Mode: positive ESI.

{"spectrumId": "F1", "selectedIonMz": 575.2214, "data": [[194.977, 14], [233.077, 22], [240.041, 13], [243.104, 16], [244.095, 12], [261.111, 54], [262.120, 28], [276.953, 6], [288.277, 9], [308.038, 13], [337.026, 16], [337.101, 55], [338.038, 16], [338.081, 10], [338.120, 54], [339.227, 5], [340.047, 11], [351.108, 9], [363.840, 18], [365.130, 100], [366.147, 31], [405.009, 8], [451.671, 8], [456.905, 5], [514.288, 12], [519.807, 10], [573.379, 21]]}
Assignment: Best ion formula, uncertain: C31H36NaO9+. A better scan would help confirm this. Some main peaks are unassigned, so the spectrum may be mixed. RT 7.4 min.

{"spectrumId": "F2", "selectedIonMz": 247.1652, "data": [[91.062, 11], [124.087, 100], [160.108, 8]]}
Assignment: Best ion formula, uncertain: C12H19N6+. A better scan would help confirm this. Confidence 0.86. RT 7.7 min.
Assigned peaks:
  124.087 C6H10N3+

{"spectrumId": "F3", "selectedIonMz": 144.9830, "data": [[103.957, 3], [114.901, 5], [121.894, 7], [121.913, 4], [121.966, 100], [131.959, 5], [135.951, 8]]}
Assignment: Reads as inorganic or metal-containing ion. Confidence 0.80. RT 7.5 min.

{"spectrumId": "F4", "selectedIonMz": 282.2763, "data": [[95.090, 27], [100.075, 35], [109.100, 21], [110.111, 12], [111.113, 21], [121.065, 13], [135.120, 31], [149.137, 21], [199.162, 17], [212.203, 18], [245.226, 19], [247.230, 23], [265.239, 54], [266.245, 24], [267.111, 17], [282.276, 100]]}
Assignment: Best ion formula, uncertain: C18H36NO+. A better scan would help confirm this. RT 7.2 min.

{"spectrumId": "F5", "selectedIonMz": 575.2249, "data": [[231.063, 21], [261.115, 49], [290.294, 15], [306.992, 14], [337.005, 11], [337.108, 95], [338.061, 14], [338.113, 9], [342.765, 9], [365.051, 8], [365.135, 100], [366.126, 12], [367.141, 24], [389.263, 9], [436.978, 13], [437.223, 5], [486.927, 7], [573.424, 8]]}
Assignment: C31H36NaO9+; most likely C31H36O9 as [M+Na]+. No structure assigned. Confidence 0.74. RT 7.9 min.

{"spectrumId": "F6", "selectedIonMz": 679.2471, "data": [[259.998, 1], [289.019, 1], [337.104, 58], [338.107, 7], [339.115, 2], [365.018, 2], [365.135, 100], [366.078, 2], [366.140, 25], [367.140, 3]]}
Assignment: Formula candidates: C29H43O18+ 0.09. RT 7.1 min.

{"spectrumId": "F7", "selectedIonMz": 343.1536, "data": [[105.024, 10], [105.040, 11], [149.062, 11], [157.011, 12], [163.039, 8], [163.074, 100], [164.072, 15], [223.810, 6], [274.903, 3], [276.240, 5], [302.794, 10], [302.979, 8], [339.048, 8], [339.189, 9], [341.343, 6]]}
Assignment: [M+H]+ of C20H22O5; best candidate, uncertain: Di(propylene glycol) dibenzoate, CC(COCC(C)OC(=O)c1ccccc1)OC(=O)c1ccccc1. A better scan would help confirm this. Confidence 0.65. RT 7.1 min.
Chance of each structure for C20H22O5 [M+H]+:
  Di(propylene glycol) dibenzoate, CC(COCC(C)OC(=O)c1ccccc1)OC(=O)c1ccccc1 (65%)
  2-(2-benzoyloxypropoxy)propyl benzoate, CC(COC(=O)c1ccccc1)OCC(C)OC(=O)c1ccccc1 (7%)
  3-(3-benzoyloxypropoxy)propyl benzoate, O=C(OCCCOCCCOC(=O)c1ccccc1)c1ccccc1 (5%)
  none of these (23%)
Assigned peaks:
  163.074 C10H11O2+
  163.039 C9H7O3+

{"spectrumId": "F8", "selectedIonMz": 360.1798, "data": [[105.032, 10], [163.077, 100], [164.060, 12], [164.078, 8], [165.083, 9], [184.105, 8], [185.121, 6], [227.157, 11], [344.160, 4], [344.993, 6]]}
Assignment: Ion formula C20H26NO5+; adduct and structure open. A better scan would help confirm this. Confidence 0.96. RT 7.9 min.
Assigned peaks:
  163.077 C10H11O2+

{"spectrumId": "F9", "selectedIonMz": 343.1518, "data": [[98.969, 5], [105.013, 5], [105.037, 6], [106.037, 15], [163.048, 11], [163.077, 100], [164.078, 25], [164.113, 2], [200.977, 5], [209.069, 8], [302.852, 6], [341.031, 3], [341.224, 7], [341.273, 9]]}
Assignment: [M+H]+ of C20H22O5; best candidate, uncertain: Di(propylene glycol) dibenzoate, CC(COCC(C)OC(=O)c1ccccc1)OC(=O)c1ccccc1. A better scan would help confirm this. Confidence 0.56. RT 7.7 min.
Chance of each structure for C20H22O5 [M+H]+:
  Di(propylene glycol) dibenzoate, CC(COCC(C)OC(=O)c1ccccc1)OC(=O)c1ccccc1 (56%)
  2-(2-benzoyloxypropoxy)propyl benzoate, CC(COC(=O)c1ccccc1)OCC(C)OC(=O)c1ccccc1 (6%)
  3-(3-benzoyloxypropoxy)propyl benzoate, O=C(OCCCOCCCOC(=O)c1ccccc1)c1ccccc1 (5%)
  none of these (33%)
Assigned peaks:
  163.077 C10H11O2+

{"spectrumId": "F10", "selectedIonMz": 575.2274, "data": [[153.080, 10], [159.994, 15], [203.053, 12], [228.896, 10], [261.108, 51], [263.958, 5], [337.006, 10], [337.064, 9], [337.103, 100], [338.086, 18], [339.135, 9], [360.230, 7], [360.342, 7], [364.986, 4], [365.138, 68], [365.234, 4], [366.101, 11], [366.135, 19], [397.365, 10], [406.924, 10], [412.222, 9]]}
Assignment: C31H36NaO9+; most likely C31H36O9 as [M+Na]+. No structure assigned. A better scan would help confirm this. Confidence 0.72. RT 7.4 min.
Assigned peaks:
  337.103 C18H18NaO5+
  261.108 C13H18NaO4+
  203.053 C6H12NaO6+

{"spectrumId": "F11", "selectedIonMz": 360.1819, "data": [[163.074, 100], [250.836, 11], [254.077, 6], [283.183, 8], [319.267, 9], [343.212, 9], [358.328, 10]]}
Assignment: [M+NH4]+ of C20H22O5; a weak lead is Di(propylene glycol) dibenzoate, CC(COCC(C)OC(=O)c1ccccc1)OC(=O)c1ccccc1 or something close to it. A better scan would help confirm this. Confidence 0.59. RT 7.5 min.
Chance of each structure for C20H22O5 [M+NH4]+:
  Di(propylene glycol) dibenzoate, CC(COCC(C)OC(=O)c1ccccc1)OC(=O)c1ccccc1 (26%)
  2-(2-benzoyloxypropoxy)propyl benzoate, CC(COC(=O)c1ccccc1)OCC(C)OC(=O)c1ccccc1 (9%)
  2-(1-benzoyloxypropan-2-yloxy)propyl benzoate, CC(COC(=O)c1ccccc1)OC(C)COC(=O)c1ccccc1 (8%)
  3-(3-benzoyloxypropoxy)propyl benzoate, O=C(OCCCOCCCOC(=O)c1ccccc1)c1ccccc1 (6%)
  none of these (51%)
Assigned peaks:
  163.074 C10H11O2+

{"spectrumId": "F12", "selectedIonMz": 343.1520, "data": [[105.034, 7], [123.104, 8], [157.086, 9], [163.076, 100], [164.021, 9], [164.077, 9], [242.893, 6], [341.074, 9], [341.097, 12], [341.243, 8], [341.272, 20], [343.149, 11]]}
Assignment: [M+H]+ of C20H22O5; best candidate, uncertain: Di(propylene glycol) dibenzoate, CC(COCC(C)OC(=O)c1ccccc1)OC(=O)c1ccccc1. A better scan would help confirm this. Confidence 0.56. RT 7.7 min.
Chance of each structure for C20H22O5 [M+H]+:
  Di(propylene glycol) dibenzoate, CC(COCC(C)OC(=O)c1ccccc1)OC(=O)c1ccccc1 (56%)
  2-(2-benzoyloxypropoxy)propyl benzoate, CC(COC(=O)c1ccccc1)OCC(C)OC(=O)c1ccccc1 (3%)
  none of these (41%)
Assigned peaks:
  163.076 C10H11O2+
  157.086 C8H13O3+
  105.034 C7H5O+

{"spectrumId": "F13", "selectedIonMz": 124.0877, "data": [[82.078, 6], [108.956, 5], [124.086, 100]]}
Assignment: Best ion formula, uncertain: C6H10N3+. May be an in-source fragment. RT 7.3 min.

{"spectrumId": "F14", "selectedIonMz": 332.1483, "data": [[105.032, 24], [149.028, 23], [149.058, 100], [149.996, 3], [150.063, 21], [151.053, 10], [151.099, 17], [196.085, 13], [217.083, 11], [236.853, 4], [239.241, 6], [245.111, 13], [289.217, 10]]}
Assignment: Ion formula C18H22NO5+; adduct and structure open. A better scan would help confirm this. Some main peaks are unassigned, so the spectrum may be mixed. RT 7.7 min.

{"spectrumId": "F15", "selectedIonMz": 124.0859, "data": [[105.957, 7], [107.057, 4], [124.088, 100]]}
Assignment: Ion formula C6H10N3+; adduct and structure open. A better scan would help confirm this. RT 7.5 min.

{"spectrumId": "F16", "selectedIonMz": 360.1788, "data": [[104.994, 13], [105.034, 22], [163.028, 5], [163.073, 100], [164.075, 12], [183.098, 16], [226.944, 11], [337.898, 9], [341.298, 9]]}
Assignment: Ion formula C20H26NO5+; adduct and structure open. A better scan would help confirm this. Some main peaks are unassigned, so the spectrum may be mixed. RT 7.7 min.

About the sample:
Mass spectrometer: maXis
Sample: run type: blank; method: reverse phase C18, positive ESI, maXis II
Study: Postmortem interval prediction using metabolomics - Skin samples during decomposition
